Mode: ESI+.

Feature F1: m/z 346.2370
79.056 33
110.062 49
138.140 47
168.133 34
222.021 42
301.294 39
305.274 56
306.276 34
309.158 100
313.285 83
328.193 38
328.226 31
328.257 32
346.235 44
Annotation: Losses from the precursor: H2O to 328.226. Eluted at 6.5 min.

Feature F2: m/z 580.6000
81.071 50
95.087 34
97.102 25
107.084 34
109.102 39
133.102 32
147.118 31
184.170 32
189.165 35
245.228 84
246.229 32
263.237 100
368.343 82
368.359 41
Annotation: By mass alone: 147.118 C11H15+, 133.102 C10H13+, 109.102 C8H13+, 97.102 C7H13+. Eluted at 6.5 min.

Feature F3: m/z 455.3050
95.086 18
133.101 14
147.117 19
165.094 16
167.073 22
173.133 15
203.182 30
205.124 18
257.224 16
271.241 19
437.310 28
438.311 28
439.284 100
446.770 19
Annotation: By mass alone: 173.133 C13H17+, 147.117 C11H15+, 133.101 C10H13+, 95.086 C7H11+. Eluted at 6.5 min.

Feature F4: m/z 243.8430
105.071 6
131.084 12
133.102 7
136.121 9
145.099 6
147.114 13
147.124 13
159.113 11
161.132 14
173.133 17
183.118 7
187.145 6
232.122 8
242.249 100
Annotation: Unknown. Eluted at 6.5 min.

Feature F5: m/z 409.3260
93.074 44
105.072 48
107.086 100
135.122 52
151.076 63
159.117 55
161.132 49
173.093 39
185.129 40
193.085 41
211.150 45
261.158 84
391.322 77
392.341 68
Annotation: By mass alone: 159.117 C12H15+, 151.076 C9H11O2+, 107.086 C8H11+. Eluted at 6.6 min.

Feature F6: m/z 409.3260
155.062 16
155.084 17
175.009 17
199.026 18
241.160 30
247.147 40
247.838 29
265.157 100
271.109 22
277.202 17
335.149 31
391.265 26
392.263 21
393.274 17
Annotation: No confident match or formula. Eluted at 6.6 min.

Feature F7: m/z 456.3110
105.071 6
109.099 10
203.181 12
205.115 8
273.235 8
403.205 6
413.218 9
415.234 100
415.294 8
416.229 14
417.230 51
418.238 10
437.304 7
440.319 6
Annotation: Tentative composition C28H42NO4+. This scan alone may not settle the call. Much of the strong signal is not assigned to this ion. Eluted at 6.6 min.

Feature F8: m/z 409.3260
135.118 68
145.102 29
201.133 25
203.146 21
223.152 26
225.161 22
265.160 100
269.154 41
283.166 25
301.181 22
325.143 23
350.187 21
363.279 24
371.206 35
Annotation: By mass alone: 145.102 C11H13+, 135.118 C10H15+. Eluted at 6.6 min.

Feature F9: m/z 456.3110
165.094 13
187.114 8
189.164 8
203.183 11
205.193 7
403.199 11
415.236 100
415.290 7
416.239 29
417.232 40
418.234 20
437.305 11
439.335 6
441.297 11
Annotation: Tentative composition C28H42NO4+. This scan alone may not settle the call. Much of the strong signal is not assigned to this ion. Eluted at 6.6 min.

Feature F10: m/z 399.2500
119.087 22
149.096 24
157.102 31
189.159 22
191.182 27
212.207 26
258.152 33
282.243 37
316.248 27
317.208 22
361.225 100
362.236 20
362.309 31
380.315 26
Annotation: By mass alone: 157.102 C12H13+. Eluted at 6.6 min.

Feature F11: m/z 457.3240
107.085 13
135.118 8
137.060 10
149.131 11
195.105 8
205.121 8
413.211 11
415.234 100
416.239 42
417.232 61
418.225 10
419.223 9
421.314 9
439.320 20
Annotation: By mass alone: 135.118 C10H15+, 107.085 C8H11+. Eluted at 6.6 min.

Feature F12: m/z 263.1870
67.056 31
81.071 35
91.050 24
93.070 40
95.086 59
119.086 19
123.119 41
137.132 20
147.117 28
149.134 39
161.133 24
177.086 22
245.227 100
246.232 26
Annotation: Unknown. Eluted at 6.6 min.

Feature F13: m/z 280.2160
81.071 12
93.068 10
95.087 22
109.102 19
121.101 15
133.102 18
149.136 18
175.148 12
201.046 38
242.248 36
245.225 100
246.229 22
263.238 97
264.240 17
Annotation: No confident match or formula. Eluted at 6.6 min.

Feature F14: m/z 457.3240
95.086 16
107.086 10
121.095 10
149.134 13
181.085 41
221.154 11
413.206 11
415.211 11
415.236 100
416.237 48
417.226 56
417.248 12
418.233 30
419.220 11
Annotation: By mass alone: 107.086 C8H11+, 95.086 C7H11+. Eluted at 6.6 min.

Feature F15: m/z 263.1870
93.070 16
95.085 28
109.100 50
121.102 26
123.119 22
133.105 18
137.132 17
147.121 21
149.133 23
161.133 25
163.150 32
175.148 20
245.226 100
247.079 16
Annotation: Unassigned. Eluted at 6.6 min.

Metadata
Sample origin: Lecanicillium psalliotae
Acquired on: Xevo TQ MS
Medium: oats
Strain: H35
Project: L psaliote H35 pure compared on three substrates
